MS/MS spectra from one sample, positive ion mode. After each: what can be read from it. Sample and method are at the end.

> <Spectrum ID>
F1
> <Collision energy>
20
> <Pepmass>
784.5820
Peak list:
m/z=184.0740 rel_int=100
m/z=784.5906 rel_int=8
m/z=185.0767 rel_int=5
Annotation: Ion C44H83NO8P+, likely [M+H]+ of C44H82NO8P; structure open. RT = 4.5 min.
Fragment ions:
784.5906 = C44H83NO8P+ (precursor)
184.0740 = C5H15NO4P+

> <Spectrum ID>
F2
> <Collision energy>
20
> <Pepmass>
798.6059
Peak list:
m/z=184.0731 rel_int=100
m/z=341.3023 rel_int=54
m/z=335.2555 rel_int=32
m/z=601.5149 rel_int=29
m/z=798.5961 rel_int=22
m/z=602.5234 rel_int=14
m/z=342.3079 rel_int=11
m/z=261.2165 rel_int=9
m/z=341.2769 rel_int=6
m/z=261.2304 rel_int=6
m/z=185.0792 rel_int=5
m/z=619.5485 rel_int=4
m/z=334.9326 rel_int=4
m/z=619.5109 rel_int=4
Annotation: Best ion formula, uncertain: C45H85NO8P+. RT = 4.6 min.
Fragment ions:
798.5961 = C45H85NO8P+ (precursor)
602.5234 = C35H73NO4P+ loss of C10H12O4
184.0731 = C5H15NO4P+

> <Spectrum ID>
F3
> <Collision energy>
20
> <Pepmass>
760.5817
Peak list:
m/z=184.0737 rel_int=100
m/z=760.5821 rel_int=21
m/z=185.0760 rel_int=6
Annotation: Ion C42H83NO8P+, likely [M+H]+ of C42H82NO8P; structure open. RT = 4.6 min.
Fragment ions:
760.5821 = C42H83NO8P+ (precursor)
184.0737 = C5H15NO4P+

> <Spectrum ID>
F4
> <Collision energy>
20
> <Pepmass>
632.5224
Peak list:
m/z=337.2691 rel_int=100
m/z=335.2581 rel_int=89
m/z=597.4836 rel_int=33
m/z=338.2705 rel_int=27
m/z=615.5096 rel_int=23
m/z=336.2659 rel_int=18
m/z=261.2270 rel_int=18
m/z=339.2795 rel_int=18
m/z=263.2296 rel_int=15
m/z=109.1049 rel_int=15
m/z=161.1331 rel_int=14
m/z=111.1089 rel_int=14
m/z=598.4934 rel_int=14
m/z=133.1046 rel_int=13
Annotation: Ion formula C39H70NO5+; adduct and structure open. RT = 4.6 min

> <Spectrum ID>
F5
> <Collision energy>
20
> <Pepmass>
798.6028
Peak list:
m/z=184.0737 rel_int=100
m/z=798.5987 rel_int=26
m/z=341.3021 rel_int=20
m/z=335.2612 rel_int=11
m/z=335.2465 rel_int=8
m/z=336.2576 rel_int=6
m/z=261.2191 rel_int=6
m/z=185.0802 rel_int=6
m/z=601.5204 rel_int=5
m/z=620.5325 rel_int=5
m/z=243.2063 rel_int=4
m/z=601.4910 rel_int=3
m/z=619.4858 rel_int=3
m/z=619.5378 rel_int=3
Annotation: Best ion formula, uncertain: C45H85NO8P+. RT = 4.6 min.
Fragment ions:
798.5987 = C45H85NO8P+ (precursor)
601.5204 = C39H69O4+ loss of C6H16NO4P
335.2612 = C24H33N+•
185.0802 = C9H13O4+
184.0737 = C5H15NO4P+

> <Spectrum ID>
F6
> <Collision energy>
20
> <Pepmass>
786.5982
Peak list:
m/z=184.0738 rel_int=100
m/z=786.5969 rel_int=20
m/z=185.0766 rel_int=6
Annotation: Ion formula C44H85NO8P+; adduct and structure open. Class: Glycerophospholipids. This scan alone may not settle the call. RT = 4.6 min.
Fragment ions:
786.5969 = C44H85NO8P+ (precursor)
184.0738 = C5H15NO4P+

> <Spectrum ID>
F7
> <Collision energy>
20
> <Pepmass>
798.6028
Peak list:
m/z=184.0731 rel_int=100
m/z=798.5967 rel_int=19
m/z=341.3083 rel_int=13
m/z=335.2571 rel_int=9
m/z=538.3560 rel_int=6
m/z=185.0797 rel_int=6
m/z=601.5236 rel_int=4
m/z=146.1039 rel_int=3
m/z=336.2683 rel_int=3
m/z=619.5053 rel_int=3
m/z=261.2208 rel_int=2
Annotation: Best ion formula, uncertain: C45H85NO8P+. RT = 4.6 min.
Fragment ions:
798.5967 = C45H85NO8P+ (precursor)
341.3083 = C24H39N+•
335.2571 = C21H35O3+
185.0797 = C9H13O4+
184.0731 = C5H15NO4P+

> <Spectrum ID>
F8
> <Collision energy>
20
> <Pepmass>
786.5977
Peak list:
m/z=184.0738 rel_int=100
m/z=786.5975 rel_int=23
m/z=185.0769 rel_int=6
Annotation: Ion formula C44H85NO8P+; adduct and structure open. This scan alone may not settle the call. RT = 4.6 min.
Fragment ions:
786.5975 = C44H85NO8P+ (precursor)
184.0738 = C5H15NO4P+

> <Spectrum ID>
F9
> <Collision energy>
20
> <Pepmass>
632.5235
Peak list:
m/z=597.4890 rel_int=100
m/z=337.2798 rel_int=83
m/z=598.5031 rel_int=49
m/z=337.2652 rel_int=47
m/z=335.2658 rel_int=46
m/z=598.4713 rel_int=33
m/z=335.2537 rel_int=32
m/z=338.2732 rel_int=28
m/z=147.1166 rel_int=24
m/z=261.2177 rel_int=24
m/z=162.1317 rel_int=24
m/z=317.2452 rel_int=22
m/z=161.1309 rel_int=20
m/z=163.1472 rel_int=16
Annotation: Ion formula C39H70NO5+; adduct and structure open. Some main peaks are unassigned, so the spectrum may be mixed. RT = 4.6 min

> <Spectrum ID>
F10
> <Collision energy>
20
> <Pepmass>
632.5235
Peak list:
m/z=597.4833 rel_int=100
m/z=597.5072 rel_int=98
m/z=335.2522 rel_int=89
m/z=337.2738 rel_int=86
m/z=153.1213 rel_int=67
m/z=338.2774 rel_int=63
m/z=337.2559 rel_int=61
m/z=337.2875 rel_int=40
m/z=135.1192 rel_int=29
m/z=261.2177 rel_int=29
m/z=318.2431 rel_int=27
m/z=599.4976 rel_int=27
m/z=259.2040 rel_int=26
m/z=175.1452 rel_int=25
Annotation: Ion formula C39H70NO5+; adduct and structure open. RT = 4.6 min

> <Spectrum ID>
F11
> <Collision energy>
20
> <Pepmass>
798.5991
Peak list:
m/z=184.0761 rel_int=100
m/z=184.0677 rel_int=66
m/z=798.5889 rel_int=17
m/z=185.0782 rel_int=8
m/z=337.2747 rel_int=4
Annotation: Best ion formula, uncertain: C45H85NO8P+. RT = 4.6 min.
Fragment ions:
184.0761 = C12H10NO+

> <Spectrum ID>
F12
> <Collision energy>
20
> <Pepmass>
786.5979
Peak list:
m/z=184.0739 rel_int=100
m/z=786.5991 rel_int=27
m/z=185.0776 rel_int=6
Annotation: Ion formula C44H85NO8P+; adduct and structure open. This scan alone may not settle the call. RT = 4.7 min.
Fragment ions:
786.5991 = C44H85NO8P+ (precursor)
184.0739 = C5H15NO4P+

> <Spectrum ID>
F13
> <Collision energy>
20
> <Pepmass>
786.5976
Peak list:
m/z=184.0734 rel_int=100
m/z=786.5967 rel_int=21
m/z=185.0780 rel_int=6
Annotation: Ion formula C44H85NO8P+; adduct and structure open. This scan alone may not settle the call. RT = 4.7 min.
Fragment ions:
786.5967 = C44H85NO8P+ (precursor)
184.0734 = C5H15NO4P+

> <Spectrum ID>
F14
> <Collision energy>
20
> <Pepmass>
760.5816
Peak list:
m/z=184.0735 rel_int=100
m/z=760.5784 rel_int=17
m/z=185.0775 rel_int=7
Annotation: Ion C42H83NO8P+, likely [M+H]+ of C42H82NO8P; structure open. RT = 4.7 min.
Fragment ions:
760.5784 = C42H83NO8P+ (precursor)
184.0735 = C5H15NO4P+

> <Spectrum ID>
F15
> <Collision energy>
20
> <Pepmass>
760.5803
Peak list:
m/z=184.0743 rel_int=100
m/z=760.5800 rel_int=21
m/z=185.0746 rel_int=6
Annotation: Probably PC 34:2, C42H80NO8P, as [M+H]+. What was isolated is the M+2 isotope of that ion. RT = 4.7 min

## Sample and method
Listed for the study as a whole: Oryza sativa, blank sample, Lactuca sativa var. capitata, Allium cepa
Acquired on: Waters Xevo G2 Q-Tof
Sample metadata: tissue: leaf, stem; growth med: soil (promix and vermiculite); organism: Valerianella locusta
Dataset: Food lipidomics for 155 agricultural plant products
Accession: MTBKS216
